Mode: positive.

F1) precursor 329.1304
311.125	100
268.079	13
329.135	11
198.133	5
Ion formula probably C18H21N2O2S+. A better scan would help confirm this. Some main peaks are unassigned, so the spectrum may be mixed. Retention 6.3 min.

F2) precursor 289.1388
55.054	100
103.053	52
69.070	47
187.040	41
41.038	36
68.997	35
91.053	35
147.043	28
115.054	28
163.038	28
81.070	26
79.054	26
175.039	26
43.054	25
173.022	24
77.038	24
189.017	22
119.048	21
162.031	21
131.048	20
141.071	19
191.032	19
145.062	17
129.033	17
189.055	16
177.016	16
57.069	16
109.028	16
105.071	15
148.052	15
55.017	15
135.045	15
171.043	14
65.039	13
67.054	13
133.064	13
Formula candidates: C12H21N2O6+ 0.39. Fragments with one fitting formula: 105.071 C8H9+, 81.070 C6H9+, 79.054 C6H7+, 77.038 C6H5+, 69.070 C5H9+, 67.054 C5H7+, 65.039 C5H5+, 57.069 C4H9+, 55.054 C4H7+, 55.017 C3H3O+, 43.054 C3H7+, 41.038 C3H5+. Retention 6.3 min.

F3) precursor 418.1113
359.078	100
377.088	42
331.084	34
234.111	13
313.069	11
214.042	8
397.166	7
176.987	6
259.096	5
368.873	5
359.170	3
Formula candidates: C20H20NO9+ 0.56. Assuming C20H20NO9+: assigned ions: 377.088 C18H17O9+, 359.078 C18H15O8+, 313.069 C17H13O6+, 259.096 C15H15O4+, 234.111 C13H16NO3+. Retention 6.3 min.

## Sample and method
Organism or sample type: Penicillium atrosanguineum
Mass spectrometer: 6545 Q-TOF LC/MS
Preparation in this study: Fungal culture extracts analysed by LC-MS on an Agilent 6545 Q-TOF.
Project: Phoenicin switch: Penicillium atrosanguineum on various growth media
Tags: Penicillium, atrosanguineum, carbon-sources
